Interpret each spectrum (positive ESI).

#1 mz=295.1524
90.977, 17.8 / 95.086, 9.7 (C7H11+) / 123.042, 22.1 (C5H8NaO2+) / 123.080, 10.5 / 149.024, 29.0 / 159.117, 8.7 (C12H15+) / 175.112, 10.7 (C12H15O+) / 179.068, 24.1 (C8H12NaO3+) / 195.099, 19.7 (C9H16NaO3+) / 221.116, 9.2 / 235.132, 11.4 / 237.110, 52.2 (C11H18NaO4+ loss of C3H6O) / 277.180, 9.6 / 295.152, 100.0 (C14H24NaO5+ precursor)
Result: Tentative composition C14H24NaO5+. Confidence 0.54. Elutes at 9.0 min.

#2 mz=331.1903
95.086, 8.0 (C7H11+) / 107.086, 9.4 (C8H11+) / 109.065, 8.7 (C7H9O+) / 109.102, 9.8 (C8H13+) / 119.086, 9.7 (C9H11+) / 121.101, 7.5 (C9H13+) / 175.075, 8.7 (C11H11O2+) / 183.117, 7.5 (C14H15+) / 203.070, 8.2 (C12H11O3+) / 271.170, 8.8 (C18H23O2+ loss of C2H4O2) / 285.185, 13.9 (C19H25O2+ loss of CH2O2) / 299.163, 7.5 / 313.179, 20.4 / 331.189, 100.0 (C20H27O4+ precursor)
Result: Composition C20H27O4+; not identified further. Confidence 0.98. Elutes at 9.0 min.

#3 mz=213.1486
88.076, 6.8 / 107.086, 4.1 (C8H11+) / 109.065, 3.0 (C7H9O+) / 111.080, 3.5 (C7H11O+) / 121.101, 3.7 (C9H13+ loss of C3H8O3) / 125.060, 6.1 (C7H9O2+ loss of C5H12O) / 125.096, 9.4 (C8H13O+ loss of C4H8O2) / 137.096, 3.3 (C9H13O+ loss of C3H8O2) / 139.075, 47.4 (C8H11O2+ loss of C4H10O) / 157.086, 4.2 (C8H13O3+ loss of C4H8) / 167.143, 14.4 (C11H19O+ loss of CH2O2) / 172.170, 70.2 / 195.139, 3.0 (C12H19O2+ loss of H2O) / 213.148, 100.0 (C12H21O3+ precursor)
Result: Ion C12H21O3+, likely [M+H]+ of C12H20O3; structure open. Confidence 0.95. Elutes at 9.0 min.

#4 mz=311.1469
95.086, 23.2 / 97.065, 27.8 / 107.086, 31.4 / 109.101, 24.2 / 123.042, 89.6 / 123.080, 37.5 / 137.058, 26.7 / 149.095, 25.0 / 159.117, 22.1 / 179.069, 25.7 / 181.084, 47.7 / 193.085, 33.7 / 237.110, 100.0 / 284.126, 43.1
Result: Fragments with one fitting formula: 159.117 C12H15+, 109.101 C8H13+, 107.086 C8H11+, 97.065 C6H9O+, 95.086 C7H11+. Elutes at 9.1 min.

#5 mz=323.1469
93.070, 6.7 (C7H9+) / 95.086, 8.9 (C7H11+) / 97.065, 7.0 (C6H9O+) / 107.086, 6.3 (C8H11+) / 123.042, 6.3 (C5H8NaO2+) / 123.081, 6.6 / 155.107, 14.1 (C9H15O2+) / 193.084, 6.4 (C9H14NaO3+) / 203.107, 7.8 (C13H15O2+) / 235.131, 12.2 (C12H20NaO3+ loss of C3H4O3) / 245.154, 6.2 / 265.105, 23.4 (C12H18NaO5+ loss of C3H6O) / 291.159, 8.2 / 323.147, 100.0 (C15H24NaO6+ precursor)
Result: Ion C15H24NaO6+, likely [M+Na]+ of C15H24O6; structure open. Confidence 0.86. Elutes at 9.2 min.

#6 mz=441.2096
95.086, 10.6 (C7H11+) / 97.065, 10.4 (C6H9O+) / 109.065, 11.5 (C7H9O+) / 123.042, 100.0 (C5H8NaO2+) / 123.080, 10.8 / 137.057, 37.1 (C6H10NaO2+) / 179.068, 19.3 (C8H12NaO3+) / 181.084, 12.7 (C8H14NaO3+) / 193.084, 15.4 (C9H14NaO3+) / 197.079, 9.6 (C8H14NaO4+) / 237.110, 44.0 (C11H18NaO4+) / 251.126, 18.5 (C12H20NaO4+) / 253.105, 10.2 (C11H18NaO5+) / 311.147, 16.6 (C14H24NaO6+)
Result: Ion C20H34NaO9+, likely [M+Na]+ of C20H34O9; structure open. Confidence 0.78. Elutes at 9.2 min.

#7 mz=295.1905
90.977, 38.5 / 95.086, 22.0 (C7H11+) / 109.101, 28.2 (C8H13+) / 123.042, 42.4 / 161.096, 61.5 (C11H13O+) / 175.112, 37.8 (C12H15O+) / 179.068, 38.3 / 195.099, 37.4 / 203.107, 77.3 / 221.117, 100.0 (C13H17O3+ loss of C4H10O) / 237.110, 81.5 / 239.128, 90.2 (C13H19O4+ loss of C4H8) / 263.164, 22.7 (C16H23O3+ loss of CH4O) / 295.189, 27.0 (C17H27O4+ precursor)
Result: Tentative composition C17H27O4+. Confidence 0.89. Elutes at 9.3 min.

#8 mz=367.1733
95.085, 14.9 (C7H11+) / 97.065, 15.4 (C6H9O+) / 107.086, 23.0 (C8H11+) / 109.101, 18.3 (C8H13+) / 121.062, 21.3 (C6H10NaO+) / 123.042, 83.3 (C5H8NaO2+) / 133.101, 19.8 (C10H13+) / 137.058, 52.5 (C6H10NaO2+) / 179.068, 35.8 (C8H12NaO3+) / 193.084, 18.8 (C9H14NaO3+) / 237.110, 76.2 (C11H18NaO4+) / 293.136, 16.8 (C14H22NaO5+ loss of C3H6O2) / 331.189, 20.7 / 367.173, 100.0 (C17H28NaO7+ precursor)
Result: Tentative composition C17H28NaO7+. Confidence 0.76. Elutes at 9.3 min.

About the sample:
Source given for the study: environmental samples
Acquired on: Q Exactive
Preparation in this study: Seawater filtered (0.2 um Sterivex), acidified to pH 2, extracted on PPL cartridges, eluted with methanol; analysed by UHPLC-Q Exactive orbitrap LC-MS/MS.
Sample: material: seawater dissolved organic matter extract; setting: dark incubation experiment; extract: PPL solid-phase extraction, methanol eluate
Data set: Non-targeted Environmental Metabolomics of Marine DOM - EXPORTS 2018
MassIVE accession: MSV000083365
